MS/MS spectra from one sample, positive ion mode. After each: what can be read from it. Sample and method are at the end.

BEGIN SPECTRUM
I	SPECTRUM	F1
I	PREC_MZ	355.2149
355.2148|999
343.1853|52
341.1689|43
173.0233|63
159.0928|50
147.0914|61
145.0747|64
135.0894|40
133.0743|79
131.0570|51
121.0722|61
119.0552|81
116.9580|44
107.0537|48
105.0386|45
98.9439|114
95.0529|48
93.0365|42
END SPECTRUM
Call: Formula: undetermined. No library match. Retention 5.1 min.

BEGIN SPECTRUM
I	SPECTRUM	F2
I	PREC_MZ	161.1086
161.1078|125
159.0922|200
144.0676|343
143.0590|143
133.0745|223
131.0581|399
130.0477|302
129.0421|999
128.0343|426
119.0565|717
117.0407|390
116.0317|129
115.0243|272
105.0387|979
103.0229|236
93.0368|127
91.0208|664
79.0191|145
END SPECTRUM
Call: Formula: undetermined. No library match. Retention 5.3 min.

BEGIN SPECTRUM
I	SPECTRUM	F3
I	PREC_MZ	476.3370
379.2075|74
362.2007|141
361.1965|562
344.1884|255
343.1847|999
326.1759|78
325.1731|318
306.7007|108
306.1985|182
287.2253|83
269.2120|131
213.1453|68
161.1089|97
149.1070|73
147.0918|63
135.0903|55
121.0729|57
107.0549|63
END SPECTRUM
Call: Fragments with one fitting formula: 149.1070 C9H13N2+. Formula: undetermined. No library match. Retention 5.4 min.

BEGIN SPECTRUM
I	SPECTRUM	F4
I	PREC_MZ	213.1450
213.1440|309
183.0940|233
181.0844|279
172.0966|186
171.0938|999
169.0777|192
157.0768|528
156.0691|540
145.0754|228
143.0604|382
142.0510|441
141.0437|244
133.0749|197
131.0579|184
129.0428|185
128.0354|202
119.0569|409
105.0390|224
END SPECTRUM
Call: Formula: undetermined. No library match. Retention 5.4 min.

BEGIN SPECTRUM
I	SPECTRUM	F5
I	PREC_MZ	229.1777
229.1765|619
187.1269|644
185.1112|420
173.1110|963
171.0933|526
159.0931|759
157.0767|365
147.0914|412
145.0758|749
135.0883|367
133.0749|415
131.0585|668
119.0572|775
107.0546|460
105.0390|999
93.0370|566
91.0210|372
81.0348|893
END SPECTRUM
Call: Formula: undetermined. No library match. Retention 5.4 min.

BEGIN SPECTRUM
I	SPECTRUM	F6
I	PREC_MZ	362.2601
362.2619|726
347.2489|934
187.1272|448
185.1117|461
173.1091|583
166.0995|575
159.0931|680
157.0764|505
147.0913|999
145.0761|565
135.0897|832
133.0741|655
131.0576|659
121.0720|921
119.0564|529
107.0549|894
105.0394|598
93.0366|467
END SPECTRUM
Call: Fragments with one fitting formula: 157.0764 C10H9N2+, 145.0761 C9H9N2+. Formula: undetermined. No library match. Retention 5.6 min.

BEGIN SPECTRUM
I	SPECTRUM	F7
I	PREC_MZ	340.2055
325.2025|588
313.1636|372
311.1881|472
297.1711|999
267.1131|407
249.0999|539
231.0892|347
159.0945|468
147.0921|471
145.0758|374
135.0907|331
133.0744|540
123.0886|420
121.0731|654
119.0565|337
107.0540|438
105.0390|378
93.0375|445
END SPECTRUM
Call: Formula: undetermined. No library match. Retention 5.7 min.

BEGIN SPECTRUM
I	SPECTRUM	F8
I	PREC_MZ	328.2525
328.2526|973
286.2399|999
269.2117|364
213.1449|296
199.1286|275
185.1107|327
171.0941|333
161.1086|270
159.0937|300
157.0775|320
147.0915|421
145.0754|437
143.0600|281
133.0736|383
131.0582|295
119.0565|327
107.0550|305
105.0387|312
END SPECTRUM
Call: Formula: undetermined. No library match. Retention 5.8 min.

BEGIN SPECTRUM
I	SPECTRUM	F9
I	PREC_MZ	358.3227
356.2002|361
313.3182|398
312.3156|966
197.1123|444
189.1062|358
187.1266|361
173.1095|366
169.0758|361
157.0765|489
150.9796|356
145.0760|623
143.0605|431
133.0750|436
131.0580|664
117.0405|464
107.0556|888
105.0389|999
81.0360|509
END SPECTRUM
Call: Losses from the precursor: CH2O2 to 312.3156. Fragments with one fitting formula: 157.0765 C10H9N2+, 145.0760 C9H9N2+, 143.0605 C9H7N2+. Formula: undetermined. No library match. Retention 5.9 min.

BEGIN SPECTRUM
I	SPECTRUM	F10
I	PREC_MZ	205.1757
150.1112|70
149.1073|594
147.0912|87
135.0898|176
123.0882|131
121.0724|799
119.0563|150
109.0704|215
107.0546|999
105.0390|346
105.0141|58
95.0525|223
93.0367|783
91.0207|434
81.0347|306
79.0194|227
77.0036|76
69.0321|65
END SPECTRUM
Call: Formula: undetermined. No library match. Retention 5.9 min.

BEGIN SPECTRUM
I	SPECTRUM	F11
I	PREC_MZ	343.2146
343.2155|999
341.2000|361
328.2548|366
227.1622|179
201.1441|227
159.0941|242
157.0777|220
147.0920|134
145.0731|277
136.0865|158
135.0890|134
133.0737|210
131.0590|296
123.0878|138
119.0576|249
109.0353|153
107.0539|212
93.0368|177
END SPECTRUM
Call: Fragments with one fitting formula: 136.0865 C7H10N3+. Formula: undetermined. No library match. Retention 6.2 min.

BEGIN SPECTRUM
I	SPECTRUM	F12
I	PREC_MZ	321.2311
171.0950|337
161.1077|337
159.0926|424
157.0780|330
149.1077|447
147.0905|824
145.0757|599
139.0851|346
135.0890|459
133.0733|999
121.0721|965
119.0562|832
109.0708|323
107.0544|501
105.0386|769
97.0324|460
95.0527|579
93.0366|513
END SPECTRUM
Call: Fragments with one fitting formula: 149.1077 C9H13N2+, 145.0757 C9H9N2+. Formula: undetermined. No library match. Retention 6.3 min.

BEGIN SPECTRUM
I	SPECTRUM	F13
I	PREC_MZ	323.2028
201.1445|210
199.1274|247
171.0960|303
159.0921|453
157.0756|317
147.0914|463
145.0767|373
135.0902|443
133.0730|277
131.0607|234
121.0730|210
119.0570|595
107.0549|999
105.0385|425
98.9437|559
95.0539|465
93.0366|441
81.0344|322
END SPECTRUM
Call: Formula: undetermined. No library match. Retention 6.3 min.

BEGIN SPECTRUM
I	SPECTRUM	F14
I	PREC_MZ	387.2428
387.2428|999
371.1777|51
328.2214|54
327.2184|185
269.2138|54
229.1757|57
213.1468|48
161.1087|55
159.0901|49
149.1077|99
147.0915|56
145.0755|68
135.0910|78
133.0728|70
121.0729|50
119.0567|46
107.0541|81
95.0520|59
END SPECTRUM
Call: Fragments with one fitting formula: 149.1077 C9H13N2+, 145.0755 C9H9N2+. Formula: undetermined. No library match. Retention 6.4 min.

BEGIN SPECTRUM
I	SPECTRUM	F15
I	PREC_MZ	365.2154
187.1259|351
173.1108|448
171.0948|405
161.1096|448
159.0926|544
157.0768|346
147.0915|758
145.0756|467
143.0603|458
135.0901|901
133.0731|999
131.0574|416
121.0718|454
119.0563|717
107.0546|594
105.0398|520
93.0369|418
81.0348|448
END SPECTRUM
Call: Fragments with one fitting formula: 145.0756 C9H9N2+, 143.0603 C9H7N2+. Formula: undetermined. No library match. Retention 6.4 min.

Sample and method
Sample origin: Sarcophyton glaucum
MS platform: maXis
Method: C18 reverse phase, ESI positive, maXis
Material: soft coral, dried
Setting: marine, 5-30 m depth
Extract: dichloromethane-methanol (1:1)
Title: Indonesian Marine Soft Coral in Sabang Island 2020
